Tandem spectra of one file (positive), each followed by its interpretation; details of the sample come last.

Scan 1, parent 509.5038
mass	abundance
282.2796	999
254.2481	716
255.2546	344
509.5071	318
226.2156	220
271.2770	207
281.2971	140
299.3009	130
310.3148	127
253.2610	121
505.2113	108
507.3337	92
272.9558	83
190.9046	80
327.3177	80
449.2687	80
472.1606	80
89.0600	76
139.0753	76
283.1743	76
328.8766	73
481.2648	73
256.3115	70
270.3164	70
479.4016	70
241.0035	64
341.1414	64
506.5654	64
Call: Best ion formula, uncertain: C32H65N2O2+. Likely class: Fatty Acyls. tR 583 s.
Peaks:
  m/z 139.0753 C8H11O2+
  m/z 226.2156 C14H28NO+
  m/z 254.2481 C16H32NO+
  m/z 270.3164 C18H40N+
  m/z 282.2796 C18H36NO+
  m/z 509.5071 C32H65N2O2+ (precursor)

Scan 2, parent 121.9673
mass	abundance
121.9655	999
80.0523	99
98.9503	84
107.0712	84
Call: Reads as inorganic or metal-containing ion. A better scan would help confirm this. tR 606 s.

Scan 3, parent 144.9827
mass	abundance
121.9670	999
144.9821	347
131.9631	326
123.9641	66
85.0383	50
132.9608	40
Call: Reads as inorganic or metal-containing ion. tR 599 s.

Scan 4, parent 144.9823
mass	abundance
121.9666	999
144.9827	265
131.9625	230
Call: Reads as inorganic or metal-containing ion. tR 603 s.

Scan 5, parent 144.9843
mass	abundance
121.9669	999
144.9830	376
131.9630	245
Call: Reads as inorganic or metal-containing ion. A better scan would help confirm this. tR 611 s.

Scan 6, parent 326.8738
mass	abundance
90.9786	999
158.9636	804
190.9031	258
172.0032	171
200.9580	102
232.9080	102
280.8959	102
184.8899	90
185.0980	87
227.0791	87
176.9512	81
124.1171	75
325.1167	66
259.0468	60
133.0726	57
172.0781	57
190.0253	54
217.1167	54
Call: Reads as inorganic or metal-containing ion. tR 596 s.

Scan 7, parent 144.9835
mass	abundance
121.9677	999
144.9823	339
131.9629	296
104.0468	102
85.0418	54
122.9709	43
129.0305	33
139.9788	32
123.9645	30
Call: Best ion formula, uncertain: C5H2N2NaS+. A better scan would help confirm this. Much of the strong signal is not assigned to this ion. tR 590 s.

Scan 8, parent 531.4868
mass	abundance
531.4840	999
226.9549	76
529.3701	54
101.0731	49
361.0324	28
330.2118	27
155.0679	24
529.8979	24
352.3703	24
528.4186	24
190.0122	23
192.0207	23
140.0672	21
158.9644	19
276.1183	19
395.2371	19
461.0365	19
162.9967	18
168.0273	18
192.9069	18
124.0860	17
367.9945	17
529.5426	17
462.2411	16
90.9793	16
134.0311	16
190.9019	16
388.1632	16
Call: Best ion formula, uncertain: C32H64N2NaO2+. This ion alone may not settle the call. tR 584 s.

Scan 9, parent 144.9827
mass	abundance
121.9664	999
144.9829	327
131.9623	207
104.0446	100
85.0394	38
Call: Best ion formula, uncertain: C5H2N2NaS+. A better scan would help confirm this. Much of the strong signal is not assigned to this ion. tR 589 s.

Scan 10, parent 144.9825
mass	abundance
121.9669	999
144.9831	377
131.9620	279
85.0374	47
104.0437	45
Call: Reads as inorganic or metal-containing ion. tR 605 s.

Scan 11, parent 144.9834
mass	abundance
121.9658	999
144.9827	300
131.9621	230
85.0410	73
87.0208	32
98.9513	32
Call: Best ion formula, uncertain: C5H2N2NaS+. A better scan would help confirm this. Much of the strong signal is not assigned to this ion. tR 592 s.

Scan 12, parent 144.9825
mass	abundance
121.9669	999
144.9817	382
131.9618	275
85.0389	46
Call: Reads as inorganic or metal-containing ion. tR 602 s.

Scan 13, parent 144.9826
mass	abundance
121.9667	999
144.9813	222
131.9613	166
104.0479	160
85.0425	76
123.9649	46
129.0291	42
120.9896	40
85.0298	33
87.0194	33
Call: Reads as inorganic or metal-containing ion. tR 588 s.

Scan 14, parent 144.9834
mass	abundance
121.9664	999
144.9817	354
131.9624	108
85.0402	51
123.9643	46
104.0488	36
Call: Best ion formula, uncertain: C5H2N2NaS+. A better scan would help confirm this. Much of the strong signal is not assigned to this ion. tR 600 s.

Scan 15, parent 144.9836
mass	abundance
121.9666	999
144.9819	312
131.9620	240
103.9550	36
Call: Best ion formula, uncertain: C5H2N2NaS+. A better scan would help confirm this. Much of the strong signal is not assigned to this ion. tR 606 s.

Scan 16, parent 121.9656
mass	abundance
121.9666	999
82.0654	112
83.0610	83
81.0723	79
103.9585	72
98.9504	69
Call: Reads as inorganic or metal-containing ion. A better scan would help confirm this. tR 597 s.

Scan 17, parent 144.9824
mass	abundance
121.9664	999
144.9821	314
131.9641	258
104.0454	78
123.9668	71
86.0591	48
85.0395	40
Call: Reads as inorganic or metal-containing ion. tR 586 s.

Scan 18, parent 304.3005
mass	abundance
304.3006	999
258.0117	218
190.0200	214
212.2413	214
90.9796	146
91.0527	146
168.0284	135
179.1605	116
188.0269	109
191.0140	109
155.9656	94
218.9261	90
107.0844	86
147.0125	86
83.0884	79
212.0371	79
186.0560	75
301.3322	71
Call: Best ion formula, uncertain: C21H38N+. tR 591 s.

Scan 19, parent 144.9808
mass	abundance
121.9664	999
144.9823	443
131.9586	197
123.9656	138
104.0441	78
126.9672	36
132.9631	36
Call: Reads as inorganic or metal-containing ion. tR 584 s.

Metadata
Source: Homo sapiens
Mass spectrometer: maXis impact HD
Sample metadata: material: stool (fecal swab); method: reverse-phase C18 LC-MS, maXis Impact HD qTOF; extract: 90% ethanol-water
Dataset: American Gut Phase 1 - Metabolomics
MassIVE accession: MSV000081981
